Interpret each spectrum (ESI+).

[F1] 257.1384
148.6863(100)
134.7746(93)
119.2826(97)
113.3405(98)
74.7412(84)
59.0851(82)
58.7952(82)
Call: The ion is C13H21O5+. Another ion of the same compound would help confirm this. Much of the strong signal is not assigned to this ion. Elutes at 1636 s. CE 30.

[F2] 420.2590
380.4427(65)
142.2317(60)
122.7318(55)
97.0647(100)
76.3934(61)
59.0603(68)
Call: Tentative composition C20H38NO8+. A better scan would help confirm this. Much of the strong signal is not assigned to this ion. Elutes at 1636 s. CE 30.

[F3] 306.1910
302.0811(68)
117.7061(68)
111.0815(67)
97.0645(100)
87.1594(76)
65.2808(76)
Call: The ion is C14H28NO6+. A better scan would help confirm this. Much of the strong signal is not assigned to this ion. Elutes at 1636 s. CE 30.

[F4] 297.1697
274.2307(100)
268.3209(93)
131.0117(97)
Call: Tentative composition C16H25O5+. Another ion of the same compound would help confirm this. The spectrum may be mixed. Elutes at 1637 s. CE 30.

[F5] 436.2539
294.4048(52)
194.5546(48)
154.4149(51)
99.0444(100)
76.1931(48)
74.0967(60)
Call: Tentative composition C20H38NO9+. A better scan would help confirm this. Much of the strong signal is not assigned to this ion. Elutes at 1636 s. CE 30.

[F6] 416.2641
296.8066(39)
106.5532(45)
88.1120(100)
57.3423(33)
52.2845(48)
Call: Tentative composition C21H38NO7+. A better scan would help confirm this. Much of the strong signal is not assigned to this ion. The spectrum may be mixed. Elutes at 1636 s. CE 30.

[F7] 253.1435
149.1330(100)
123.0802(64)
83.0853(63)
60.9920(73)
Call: Tentative composition C14H21O4+. The spectrum may be mixed. Elutes at 1637 s. CE 30.
Annotated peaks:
60.9920: CHO3+ loss of C13H20O
83.0853: C6H11+ loss of C8H10O4
123.0802: C8H11O+ loss of C6H10O3
149.1330: C11H17+ loss of C3H4O4

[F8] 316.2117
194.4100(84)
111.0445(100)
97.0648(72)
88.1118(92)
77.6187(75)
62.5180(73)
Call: The ion is C16H30NO5+. The spectrum may be mixed. Elutes at 1636 s. CE 30.
Annotated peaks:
88.1118: C5H14N+
97.0648: C6H9O+
111.0445: C6H7O2+

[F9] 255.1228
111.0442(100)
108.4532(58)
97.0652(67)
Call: The ion is C13H19O5+. Another ion of the same compound would help confirm this. The spectrum may be mixed. Elutes at 1636 s. CE 30.
Annotated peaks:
97.0652: C6H9O+ loss of C7H10O4
111.0442: C6H7O2+ loss of C7H12O3

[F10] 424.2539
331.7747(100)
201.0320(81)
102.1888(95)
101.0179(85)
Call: Tentative composition C19H38NO9+. Another ion of the same compound would help confirm this. Much of the strong signal is not assigned to this ion. Elutes at 1636 s. CE 30.

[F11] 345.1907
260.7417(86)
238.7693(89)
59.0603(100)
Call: Tentative composition C17H29O7+. Another ion of the same compound would help confirm this. Much of the strong signal is not assigned to this ion. The spectrum may be mixed. Elutes at 1637 s. CE 30.

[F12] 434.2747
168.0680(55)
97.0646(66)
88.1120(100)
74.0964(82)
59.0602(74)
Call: Tentative composition C21H40NO8+. Another ion of the same compound would help confirm this. The spectrum may be mixed. Elutes at 1636 s. CE 30.
Annotated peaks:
74.0964: C4H12N+
88.1120: C5H14N+
97.0646: C6H9O+

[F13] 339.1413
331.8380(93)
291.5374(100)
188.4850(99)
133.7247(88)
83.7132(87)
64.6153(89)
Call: The ion is C15H24NaO7+. Another ion of the same compound would help confirm this. Much of the strong signal is not assigned to this ion. The spectrum may be mixed. Elutes at 1636 s. CE 30.

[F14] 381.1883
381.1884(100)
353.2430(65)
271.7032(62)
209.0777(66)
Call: Tentative composition C18H30NaO7+. Another ion of the same compound would help confirm this. Elutes at 1636 s. CE 30.

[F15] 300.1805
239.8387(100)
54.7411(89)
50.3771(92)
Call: Tentative composition C15H26NO5+. A better scan would help confirm this. Much of the strong signal is not assigned to this ion. Elutes at 1636 s. CE 30.

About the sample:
Source: Caenorhabditis elegans
MS platform: Thermo Orbitrap ID-X Tribrid
This injection: time: day 1 adult; genotype: osm-8(dr170) ptr-23(dr180) double mutant; material: whole worms (day 1 adults); method: positive mode lipidomics, C18; medium: NGM plates with OP50, 51 mM NaCl; chromatography: Reversed phase; Thermo Accucore Vanquish C18+ UHPLC (100 x 2.1mm, 1.5um)
Title: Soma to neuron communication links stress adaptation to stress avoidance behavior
